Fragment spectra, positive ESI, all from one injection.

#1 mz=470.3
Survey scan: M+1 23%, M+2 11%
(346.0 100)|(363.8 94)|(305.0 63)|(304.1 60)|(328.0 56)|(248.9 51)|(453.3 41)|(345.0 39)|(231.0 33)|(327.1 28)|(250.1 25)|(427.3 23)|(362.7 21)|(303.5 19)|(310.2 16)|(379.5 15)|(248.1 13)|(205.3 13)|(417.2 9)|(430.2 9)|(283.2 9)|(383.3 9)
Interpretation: Best ion formula, uncertain: C20H40NO11+. This spectrum alone may not be enough to confirm it. RT = 31.5 min CE 35.

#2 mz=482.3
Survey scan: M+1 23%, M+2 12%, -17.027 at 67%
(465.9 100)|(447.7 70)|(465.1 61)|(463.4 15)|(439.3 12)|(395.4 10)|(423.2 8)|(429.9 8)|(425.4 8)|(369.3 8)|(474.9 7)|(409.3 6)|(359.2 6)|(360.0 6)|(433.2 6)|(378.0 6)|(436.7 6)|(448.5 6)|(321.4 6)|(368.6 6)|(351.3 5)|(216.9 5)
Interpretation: Best ion formula, uncertain: C21H40NO11+. This spectrum alone may not be enough to confirm it. RT = 31.7 min CE 35.

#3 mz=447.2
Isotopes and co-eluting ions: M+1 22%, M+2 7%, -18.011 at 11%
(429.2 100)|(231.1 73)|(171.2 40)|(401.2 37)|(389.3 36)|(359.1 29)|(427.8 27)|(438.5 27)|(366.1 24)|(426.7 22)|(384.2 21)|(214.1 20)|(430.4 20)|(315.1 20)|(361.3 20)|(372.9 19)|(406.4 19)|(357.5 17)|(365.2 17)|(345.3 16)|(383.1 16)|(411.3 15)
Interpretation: Best ion formula, uncertain: C22H31N4O6+. This spectrum alone may not be enough to confirm it. RT = 31.7 min CE 35.

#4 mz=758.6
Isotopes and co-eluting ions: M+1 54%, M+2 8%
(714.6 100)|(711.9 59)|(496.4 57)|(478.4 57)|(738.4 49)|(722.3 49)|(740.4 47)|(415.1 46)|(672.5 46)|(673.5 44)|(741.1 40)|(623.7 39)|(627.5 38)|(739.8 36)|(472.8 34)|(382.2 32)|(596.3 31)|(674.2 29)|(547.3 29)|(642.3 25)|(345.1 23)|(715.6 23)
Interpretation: Best ion formula, uncertain: C42H81NO8P+. This spectrum alone may not be enough to confirm it. RT = 31.2 min CE 35.

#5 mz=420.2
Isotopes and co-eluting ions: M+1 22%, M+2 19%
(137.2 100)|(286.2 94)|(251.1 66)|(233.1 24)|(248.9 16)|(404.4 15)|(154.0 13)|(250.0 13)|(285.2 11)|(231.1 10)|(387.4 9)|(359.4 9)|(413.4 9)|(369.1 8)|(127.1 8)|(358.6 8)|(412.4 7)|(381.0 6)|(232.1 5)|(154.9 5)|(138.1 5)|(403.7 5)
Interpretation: Best ion formula, uncertain: C19H34NO9+. This spectrum alone may not be enough to confirm it. RT = 30.5 min CE 35.

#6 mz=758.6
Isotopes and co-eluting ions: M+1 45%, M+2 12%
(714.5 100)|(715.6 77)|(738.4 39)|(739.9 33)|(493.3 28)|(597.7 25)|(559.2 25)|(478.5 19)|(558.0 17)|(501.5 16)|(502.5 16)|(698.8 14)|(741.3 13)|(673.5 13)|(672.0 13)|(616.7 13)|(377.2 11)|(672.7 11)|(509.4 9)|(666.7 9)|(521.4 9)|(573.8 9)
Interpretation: Best ion formula, uncertain: C42H81NO8P+. This spectrum alone may not be enough to confirm it. RT = 31.7 min CE 35.

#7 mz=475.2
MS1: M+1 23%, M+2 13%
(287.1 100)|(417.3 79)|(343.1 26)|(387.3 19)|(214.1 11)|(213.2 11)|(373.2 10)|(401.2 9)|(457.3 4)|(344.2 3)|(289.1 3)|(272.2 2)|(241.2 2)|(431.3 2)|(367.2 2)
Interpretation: Best ion formula, uncertain: C18H31N6O9+. This spectrum alone may not be enough to confirm it. Estimated probability 0.59. RT = 31.1 min CE 35.

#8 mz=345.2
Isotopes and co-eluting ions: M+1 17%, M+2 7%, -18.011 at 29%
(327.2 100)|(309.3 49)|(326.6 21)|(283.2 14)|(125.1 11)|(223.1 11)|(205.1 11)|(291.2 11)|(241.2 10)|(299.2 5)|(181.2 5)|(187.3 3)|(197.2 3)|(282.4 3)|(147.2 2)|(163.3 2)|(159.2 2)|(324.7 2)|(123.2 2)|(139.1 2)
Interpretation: Best ion formula, uncertain: C16H25O8+. This spectrum alone may not be enough to confirm it. RT = 31.4 min CE 35.

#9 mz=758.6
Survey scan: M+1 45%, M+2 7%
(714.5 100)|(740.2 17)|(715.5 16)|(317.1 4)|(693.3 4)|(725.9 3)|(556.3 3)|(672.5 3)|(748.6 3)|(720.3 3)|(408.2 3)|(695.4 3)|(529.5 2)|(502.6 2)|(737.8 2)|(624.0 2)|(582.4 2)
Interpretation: Best ion formula, uncertain: C42H81NO8P+. This spectrum alone may not be enough to confirm it. RT = 30.7 min CE 35.

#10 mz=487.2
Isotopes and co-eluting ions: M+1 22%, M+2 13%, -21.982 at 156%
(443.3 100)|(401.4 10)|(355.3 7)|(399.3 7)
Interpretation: Best ion formula, uncertain: C21H36NaO11+. This spectrum alone may not be enough to confirm it. RT = 31.7 min CE 35.

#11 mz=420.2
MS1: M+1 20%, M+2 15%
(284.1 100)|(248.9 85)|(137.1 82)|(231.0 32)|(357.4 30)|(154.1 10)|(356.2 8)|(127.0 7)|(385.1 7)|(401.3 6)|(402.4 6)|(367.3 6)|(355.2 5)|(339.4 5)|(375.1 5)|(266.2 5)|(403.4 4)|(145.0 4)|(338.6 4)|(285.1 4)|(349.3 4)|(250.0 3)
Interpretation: Best ion formula, uncertain: C19H34NO9+. This spectrum alone may not be enough to confirm it. RT = 30.5 min CE 35.

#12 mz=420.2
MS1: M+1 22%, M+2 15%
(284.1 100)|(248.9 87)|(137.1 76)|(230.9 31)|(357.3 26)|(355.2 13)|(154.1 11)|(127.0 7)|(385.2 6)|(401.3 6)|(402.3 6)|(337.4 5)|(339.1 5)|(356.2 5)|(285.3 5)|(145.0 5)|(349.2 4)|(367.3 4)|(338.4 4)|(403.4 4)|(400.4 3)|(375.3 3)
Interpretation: Best ion formula, uncertain: C19H34NO9+. This spectrum alone may not be enough to confirm it. RT = 30.4 min CE 35.

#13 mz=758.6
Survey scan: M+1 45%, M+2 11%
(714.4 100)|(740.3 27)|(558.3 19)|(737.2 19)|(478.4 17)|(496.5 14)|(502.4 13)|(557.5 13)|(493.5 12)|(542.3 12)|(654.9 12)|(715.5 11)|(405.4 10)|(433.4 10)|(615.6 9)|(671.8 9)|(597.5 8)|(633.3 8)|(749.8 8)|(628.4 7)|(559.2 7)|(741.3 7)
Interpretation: Best ion formula, uncertain: C42H81NO8P+. This spectrum alone may not be enough to confirm it. RT = 31.8 min CE 35.

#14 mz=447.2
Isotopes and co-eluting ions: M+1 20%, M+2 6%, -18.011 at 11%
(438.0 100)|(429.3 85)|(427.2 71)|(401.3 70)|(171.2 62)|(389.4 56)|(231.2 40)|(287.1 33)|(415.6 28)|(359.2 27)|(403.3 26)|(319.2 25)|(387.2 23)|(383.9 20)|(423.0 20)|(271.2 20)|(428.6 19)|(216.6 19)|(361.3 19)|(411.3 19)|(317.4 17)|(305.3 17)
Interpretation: Best ion formula, uncertain: C21H35O10+. This spectrum alone may not be enough to confirm it. RT = 31.7 min CE 35.

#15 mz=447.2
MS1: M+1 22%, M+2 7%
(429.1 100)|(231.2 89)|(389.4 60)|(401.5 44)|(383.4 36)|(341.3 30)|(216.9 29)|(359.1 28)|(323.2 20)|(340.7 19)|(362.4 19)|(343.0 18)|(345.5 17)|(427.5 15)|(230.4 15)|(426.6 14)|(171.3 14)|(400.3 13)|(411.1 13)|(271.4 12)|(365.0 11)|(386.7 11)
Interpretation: Best ion formula, uncertain: C21H35O10+. This spectrum alone may not be enough to confirm it. RT = 31.6 min CE 35.

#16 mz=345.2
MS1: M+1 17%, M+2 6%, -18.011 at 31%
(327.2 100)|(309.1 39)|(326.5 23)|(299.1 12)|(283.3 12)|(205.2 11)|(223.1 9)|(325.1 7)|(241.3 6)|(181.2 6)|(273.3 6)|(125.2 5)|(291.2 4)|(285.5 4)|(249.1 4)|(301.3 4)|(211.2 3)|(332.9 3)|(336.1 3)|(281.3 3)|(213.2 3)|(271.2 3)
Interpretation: Best ion formula, uncertain: C16H25O8+. This spectrum alone may not be enough to confirm it. RT = 31.5 min CE 35.

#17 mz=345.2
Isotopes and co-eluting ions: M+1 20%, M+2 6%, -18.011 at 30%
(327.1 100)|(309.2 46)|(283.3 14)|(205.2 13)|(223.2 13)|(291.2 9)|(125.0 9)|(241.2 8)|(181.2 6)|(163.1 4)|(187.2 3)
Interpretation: Best ion formula, uncertain: C16H25O8+. This spectrum alone may not be enough to confirm it. RT = 31.4 min CE 35.

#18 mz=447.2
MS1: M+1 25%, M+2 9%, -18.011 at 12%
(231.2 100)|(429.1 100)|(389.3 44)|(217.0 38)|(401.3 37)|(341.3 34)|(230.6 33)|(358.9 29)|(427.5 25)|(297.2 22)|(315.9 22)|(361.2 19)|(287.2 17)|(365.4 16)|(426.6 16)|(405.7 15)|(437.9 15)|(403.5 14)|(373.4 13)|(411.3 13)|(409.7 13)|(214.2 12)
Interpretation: Best ion formula, uncertain: C22H31N4O6+. This spectrum alone may not be enough to confirm it. RT = 31.6 min CE 35.

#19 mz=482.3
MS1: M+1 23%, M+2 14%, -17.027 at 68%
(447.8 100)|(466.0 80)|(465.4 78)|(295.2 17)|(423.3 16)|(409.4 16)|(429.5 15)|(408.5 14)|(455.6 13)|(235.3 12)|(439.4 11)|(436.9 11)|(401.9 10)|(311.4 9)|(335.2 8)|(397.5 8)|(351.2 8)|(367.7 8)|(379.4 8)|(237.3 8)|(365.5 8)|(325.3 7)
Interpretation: Best ion formula, uncertain: C21H40NO11+. This spectrum alone may not be enough to confirm it. RT = 32.0 min CE 35.

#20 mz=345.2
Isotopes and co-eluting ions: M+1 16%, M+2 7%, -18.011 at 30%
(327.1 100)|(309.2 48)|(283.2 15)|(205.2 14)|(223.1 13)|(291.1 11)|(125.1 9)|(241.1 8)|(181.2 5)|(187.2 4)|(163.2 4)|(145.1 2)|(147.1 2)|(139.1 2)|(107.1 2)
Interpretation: Best ion formula, uncertain: C16H25O8+. This spectrum alone may not be enough to confirm it. RT = 31.4 min CE 35.

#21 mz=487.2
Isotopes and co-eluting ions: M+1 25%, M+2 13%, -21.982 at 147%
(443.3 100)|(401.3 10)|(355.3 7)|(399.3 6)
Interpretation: Best ion formula, uncertain: C21H36NaO11+. This spectrum alone may not be enough to confirm it. RT = 31.6 min CE 35.

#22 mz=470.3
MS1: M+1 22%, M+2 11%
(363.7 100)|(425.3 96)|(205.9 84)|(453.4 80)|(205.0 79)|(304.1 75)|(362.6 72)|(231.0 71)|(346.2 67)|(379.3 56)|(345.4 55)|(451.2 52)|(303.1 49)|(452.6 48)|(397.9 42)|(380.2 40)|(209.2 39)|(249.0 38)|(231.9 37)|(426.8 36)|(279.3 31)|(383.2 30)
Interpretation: Best ion formula, uncertain: C20H40NO11+. This spectrum alone may not be enough to confirm it. RT = 31.8 min CE 35.

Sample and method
Listed for the study as a whole: Medicago truncatula, blank sample
Acquired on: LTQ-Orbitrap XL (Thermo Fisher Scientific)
Sample metadata: organism: Medicago truncatula; cultivar: Jemalong A17; treatment: 18O-labeled; tissue: shoot
Study: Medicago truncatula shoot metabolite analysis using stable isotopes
